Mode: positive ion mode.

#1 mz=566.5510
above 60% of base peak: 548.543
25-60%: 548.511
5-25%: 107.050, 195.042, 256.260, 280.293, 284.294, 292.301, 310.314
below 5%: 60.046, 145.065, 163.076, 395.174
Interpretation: A weak lead: Cer 36:1;O2, C36H71NO3, [M+H]+. Confidence 0.63. Retention 11.4 min.
Peak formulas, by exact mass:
m/z 107.050 C7H7O+
m/z 284.294 C18H38NO+
m/z 292.301 C20H38N+
m/z 548.543 C36H70NO2+ (loss of H2O)

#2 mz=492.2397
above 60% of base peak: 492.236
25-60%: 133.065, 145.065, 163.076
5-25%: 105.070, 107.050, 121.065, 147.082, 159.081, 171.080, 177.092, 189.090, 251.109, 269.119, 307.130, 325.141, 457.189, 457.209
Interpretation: Likely formula C29H30O6 ([M+NH4]+, ion C29H34NO6+). Confidence 0.94. Retention 11.3 min.
Peak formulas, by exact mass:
m/z 105.070 C8H9+
m/z 107.050 C7H7O+
m/z 121.065 C8H9O+
m/z 133.065 C9H9O+
m/z 145.065 C10H9O+
m/z 159.081 C11H11O+
m/z 163.076 C10H11O2+
m/z 171.080 C12H11O+
m/z 177.092 C11H13O2+
m/z 189.090 C12H13O2+
m/z 251.109 C17H15O2+
m/z 269.119 C17H17O3+
m/z 492.236 precursor
Ranked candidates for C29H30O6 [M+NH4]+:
c1ccc(OCC2CO2)c(Cc2cccc(Cc3ccccc3OCC3CO3)c2OCC2CO2)c1 9%
CC(c1ccc(OCC2CO2)cc1)(c1ccc(OCC2CO2)cc1)c1ccc(OCC2CO2)cc1 6%
c1cc(OCC2CO2)ccc1Cc1ccc(Cc2ccc(OCC3CO3)cc2)c(OCC2CO2)c1 4%
not listed 81%

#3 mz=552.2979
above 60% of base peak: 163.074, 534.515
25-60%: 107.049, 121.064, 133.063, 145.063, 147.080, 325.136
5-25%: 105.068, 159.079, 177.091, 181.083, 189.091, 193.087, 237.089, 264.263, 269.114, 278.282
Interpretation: Not annotated. Retention 11.3 min.

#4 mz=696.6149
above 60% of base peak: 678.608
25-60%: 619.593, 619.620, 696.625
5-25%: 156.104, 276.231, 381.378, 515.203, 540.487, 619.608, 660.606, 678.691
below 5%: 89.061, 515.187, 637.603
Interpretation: Tentative composition C42H82NO6+. This scan alone may not settle the call. Confidence 0.84. Retention 11.6 min.
Peak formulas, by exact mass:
m/z 276.231 C18H30NO+
m/z 678.608 C42H80NO5+ (loss of H2O)

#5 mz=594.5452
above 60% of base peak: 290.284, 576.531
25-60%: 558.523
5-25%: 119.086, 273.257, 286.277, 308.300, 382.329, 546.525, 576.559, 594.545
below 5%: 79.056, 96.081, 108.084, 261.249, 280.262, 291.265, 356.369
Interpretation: Likely the lipid Cer 37:2;O3 (C37H71NO4, [M+H]+). Confidence 0.87. Retention 11.3 min.
Peak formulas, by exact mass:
m/z 119.086 C9H11+
m/z 273.257 C20H33+
m/z 280.262 C18H34NO+
m/z 286.277 C17H36NO2+
m/z 290.284 C20H36N+
m/z 382.329 C23H44NO3+
m/z 546.525 C36H68NO2+ (loss of CH4O2)
m/z 558.523 C37H68NO2+ (loss of 2 H2O)
m/z 594.545 precursor

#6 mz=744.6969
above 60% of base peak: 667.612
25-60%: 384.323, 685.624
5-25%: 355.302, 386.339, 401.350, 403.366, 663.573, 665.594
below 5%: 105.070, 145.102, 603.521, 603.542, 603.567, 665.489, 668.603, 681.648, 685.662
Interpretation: Mass differences fit C3H9N to 685.624. Formula candidates: C47H90N3O3+ (score 0.10, explains 78%). Retention 11.3 min.

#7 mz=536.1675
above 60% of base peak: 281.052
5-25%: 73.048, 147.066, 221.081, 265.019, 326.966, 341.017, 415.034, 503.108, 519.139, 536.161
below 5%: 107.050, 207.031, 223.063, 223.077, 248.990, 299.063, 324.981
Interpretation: Reads as siloxane background ion. Confidence 0.95. Retention 11.3 min.

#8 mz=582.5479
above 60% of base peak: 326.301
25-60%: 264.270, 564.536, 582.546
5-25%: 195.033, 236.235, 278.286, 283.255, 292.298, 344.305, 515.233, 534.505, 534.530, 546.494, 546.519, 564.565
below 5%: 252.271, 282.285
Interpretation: The ion is C36H72NO4+. Retention 11.7 min.

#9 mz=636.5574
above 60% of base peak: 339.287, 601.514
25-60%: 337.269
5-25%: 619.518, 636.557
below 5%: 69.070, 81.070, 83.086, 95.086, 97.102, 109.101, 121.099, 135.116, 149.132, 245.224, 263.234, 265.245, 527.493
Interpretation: The ion is C39H74NO5+. This scan alone may not settle the call. Retention 11.5 min.

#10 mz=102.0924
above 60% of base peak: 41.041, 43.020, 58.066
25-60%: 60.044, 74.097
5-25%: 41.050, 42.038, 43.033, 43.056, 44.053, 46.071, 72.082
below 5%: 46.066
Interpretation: The ion is C5H12NO+. Retention 11.6 min.

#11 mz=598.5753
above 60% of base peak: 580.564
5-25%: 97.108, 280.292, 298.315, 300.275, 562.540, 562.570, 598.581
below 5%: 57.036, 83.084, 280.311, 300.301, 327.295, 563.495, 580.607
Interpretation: Likely formula C37H75NO4 ([M+H]+, ion C37H76NO4+). Confidence 0.93. Retention 11.5 min.
Peak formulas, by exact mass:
m/z 580.564 C37H74NO3+ (loss of H2O)
m/z 598.581 precursor

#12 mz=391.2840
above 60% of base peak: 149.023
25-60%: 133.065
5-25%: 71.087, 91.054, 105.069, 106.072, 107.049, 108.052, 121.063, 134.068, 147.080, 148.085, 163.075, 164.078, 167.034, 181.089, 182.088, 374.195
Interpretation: Likely formula C24H38O4 ([M+H]+, ion C24H39O4+). Confidence 0.90. Retention 11.3 min.
Peak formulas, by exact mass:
m/z 71.087 C5H11+
m/z 91.054 C7H7+
m/z 105.069 C8H9+
m/z 107.049 C7H7O+
m/z 133.065 C9H9O+
m/z 147.080 C10H11O+
m/z 149.023 C8H5O3+
m/z 163.075 C10H11O2+
m/z 167.034 C8H7O4+

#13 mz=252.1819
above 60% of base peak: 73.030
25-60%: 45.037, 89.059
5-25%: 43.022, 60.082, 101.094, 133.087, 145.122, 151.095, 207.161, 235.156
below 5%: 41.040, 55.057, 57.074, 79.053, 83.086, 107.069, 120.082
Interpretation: Mass differences fit CH3NO to 207.161. Fragments with one fitting formula: 89.059 C4H9O2+. Often a marker: 89.059 (polyethylene glycol unit); isomers are possible. Retention 11.3 min.

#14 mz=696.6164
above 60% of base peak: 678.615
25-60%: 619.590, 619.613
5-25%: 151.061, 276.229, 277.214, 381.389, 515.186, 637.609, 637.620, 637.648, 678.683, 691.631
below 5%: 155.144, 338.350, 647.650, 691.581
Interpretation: Tentative composition C42H82NO6+. This scan alone may not settle the call. Retention 11.6 min.

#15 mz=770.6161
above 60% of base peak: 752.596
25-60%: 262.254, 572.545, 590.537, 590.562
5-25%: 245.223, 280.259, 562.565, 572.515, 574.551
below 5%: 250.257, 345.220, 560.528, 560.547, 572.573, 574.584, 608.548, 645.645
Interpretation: The ion is C44H84NO9+. This scan alone may not settle the call. Confidence 0.98. Retention 11.5 min.
Peak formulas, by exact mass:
m/z 262.254 C18H32N+
m/z 560.528 C33H70NO5+
m/z 572.515 C38H68O3+•
m/z 572.545 C38H70NO2+
m/z 572.573 C39H74NO+
m/z 590.537 C34H72NO6+

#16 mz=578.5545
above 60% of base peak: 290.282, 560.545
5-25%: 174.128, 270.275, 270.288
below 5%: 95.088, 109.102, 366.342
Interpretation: Likely formula C37H71NO3 ([M+H]+, ion C37H72NO3+). This scan alone may not settle the call. Confidence 0.72. Retention 11.5 min.
Peak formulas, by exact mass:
m/z 174.128 C12H16N+
m/z 560.545 C37H70NO2+ (loss of H2O)

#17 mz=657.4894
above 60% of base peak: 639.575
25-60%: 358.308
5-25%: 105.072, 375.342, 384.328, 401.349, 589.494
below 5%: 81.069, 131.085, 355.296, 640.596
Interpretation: Tentative composition C39H70KO5+. This ion alone may not settle the call. Much of the strong signal is not assigned to this ion. Retention 11.5 min.

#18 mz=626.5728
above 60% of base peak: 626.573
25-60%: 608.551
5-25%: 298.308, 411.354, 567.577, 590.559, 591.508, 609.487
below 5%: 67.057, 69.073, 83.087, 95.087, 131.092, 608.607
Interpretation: Tentative composition C38H76NO5+. Retention 11.5 min.

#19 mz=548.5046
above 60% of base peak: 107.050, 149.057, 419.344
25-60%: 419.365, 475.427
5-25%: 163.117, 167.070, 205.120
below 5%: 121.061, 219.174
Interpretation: The ion is C35H66NO3+. This scan alone may not settle the call. Much of the strong signal is not assigned to this ion. Retention 11.6 min.

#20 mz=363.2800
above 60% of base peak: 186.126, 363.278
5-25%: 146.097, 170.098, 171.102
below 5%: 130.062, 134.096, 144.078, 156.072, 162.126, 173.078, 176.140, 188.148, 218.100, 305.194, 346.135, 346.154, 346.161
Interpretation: The ion is C25H35N2+. This scan alone may not settle the call. Retention 11.3 min.

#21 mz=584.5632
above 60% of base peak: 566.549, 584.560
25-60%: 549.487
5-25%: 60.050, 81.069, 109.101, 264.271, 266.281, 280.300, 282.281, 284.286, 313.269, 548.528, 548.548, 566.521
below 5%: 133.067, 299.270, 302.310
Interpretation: Likely formula C36H73NO4 ([M+H]+, ion C36H74NO4+). Retention 11.6 min.

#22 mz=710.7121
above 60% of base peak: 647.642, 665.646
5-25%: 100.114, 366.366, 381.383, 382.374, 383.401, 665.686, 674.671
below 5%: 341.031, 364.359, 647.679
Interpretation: Formula candidates: C49H92NO+ (score 0.13, explains 59%). Retention 11.6 min.

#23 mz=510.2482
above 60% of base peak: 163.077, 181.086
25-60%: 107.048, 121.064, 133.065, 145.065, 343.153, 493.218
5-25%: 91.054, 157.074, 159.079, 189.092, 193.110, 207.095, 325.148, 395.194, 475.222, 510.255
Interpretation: Likely formula C29H32O7 ([M+NH4]+, ion C29H36NO7+). Confidence 0.85. Retention 11.6 min.
Peak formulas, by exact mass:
m/z 91.054 C7H7+
m/z 121.064 C8H9O+
m/z 133.065 C9H9O+
m/z 145.065 C10H9O+
m/z 163.077 C10H11O2+
m/z 181.086 C10H13O3+
m/z 189.092 C12H13O2+
m/z 193.110 C11H15NO2+•
m/z 343.153 C20H23O5+
m/z 395.194 C20H29NO7+•
m/z 510.255 precursor

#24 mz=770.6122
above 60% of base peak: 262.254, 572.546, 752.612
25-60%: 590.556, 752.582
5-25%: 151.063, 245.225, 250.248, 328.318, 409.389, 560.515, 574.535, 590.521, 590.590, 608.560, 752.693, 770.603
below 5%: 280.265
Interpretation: A weak lead: HexCer 38:2;O3, C44H83NO9, [M+H]+. Retention 11.5 min.

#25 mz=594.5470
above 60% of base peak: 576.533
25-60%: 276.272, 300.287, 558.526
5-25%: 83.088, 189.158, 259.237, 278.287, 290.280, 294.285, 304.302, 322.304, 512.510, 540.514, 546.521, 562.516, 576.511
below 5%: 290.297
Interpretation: Likely the lipid Cer 37:2;O3 (C37H71NO4, [M+H]+). Confidence 0.82. Retention 11.5 min.
Peak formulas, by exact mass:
m/z 278.287 C19H36N+
m/z 304.302 C21H38N+
m/z 540.514 C37H66NO+ (loss of 3 H2O)
m/z 546.521 C36H68NO2+ (loss of CH4O2)
m/z 558.526 C37H68NO2+ (loss of 2 H2O)
m/z 562.516 C36H68NO3+ (loss of CH4O)
m/z 576.533 C37H70NO3+ (loss of H2O)

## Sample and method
Acquired on: TripleTOF 5600
Method: positive mode, TripleTOF 5600
Run type: pooled QC
Study: Nitrogen deposition soil samples
Keywords: untargeted soil metabolomics
